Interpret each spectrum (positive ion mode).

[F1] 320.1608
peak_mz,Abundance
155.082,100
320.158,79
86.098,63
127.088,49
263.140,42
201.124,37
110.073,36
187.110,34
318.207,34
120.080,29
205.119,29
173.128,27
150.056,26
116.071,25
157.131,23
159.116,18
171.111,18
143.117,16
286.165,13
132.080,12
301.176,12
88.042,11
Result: By mass alone: 155.082 C7H11N2O2+, 116.071 C5H10NO2+. No confident formula. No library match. Eluted at 2.4 min.

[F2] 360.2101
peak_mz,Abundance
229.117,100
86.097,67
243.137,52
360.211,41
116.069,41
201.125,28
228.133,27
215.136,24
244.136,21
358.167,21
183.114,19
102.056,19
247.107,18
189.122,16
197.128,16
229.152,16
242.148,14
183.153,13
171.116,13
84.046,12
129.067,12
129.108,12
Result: By mass alone: 129.067 C5H9N2O2+, 102.056 C4H8NO2+. No confident formula. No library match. Eluted at 2.4 min.

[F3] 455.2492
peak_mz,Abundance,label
455.250,100,C21H35N4O7+ precursor
358.197,25,C16H28N3O6+ (loss of C5H7NO)
227.101,19,
229.157,11,C14H19N3+•
199.107,7,
228.102,6,
126.055,6,C6H8NO2+
215.136,5,
342.164,5,
102.056,5,C4H8NO2+
243.129,5,C6H19N4O6+
116.072,5,
167.118,4,C9H15N2O+
86.100,4,
200.113,4,
187.110,4,C11H13N3+•
230.154,3,C15H20NO+
213.164,3,C16H21+
246.152,3,
201.125,3,
182.085,3,C12H10N2+•
104.051,3,
Result: Ion formula probably C21H35N4O7+. Eluted at 2.4 min.

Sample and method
Sample origin: Mus musculus
Acquired on: maXis
Material: feces
Health: SI, NASH, obese
Strain: C57Bl/6
Method: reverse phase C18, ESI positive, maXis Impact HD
Time: 11 months
Extract: ethanol-water (9:1)
Treatment: high-fat diet
Antibiotics: none
Study: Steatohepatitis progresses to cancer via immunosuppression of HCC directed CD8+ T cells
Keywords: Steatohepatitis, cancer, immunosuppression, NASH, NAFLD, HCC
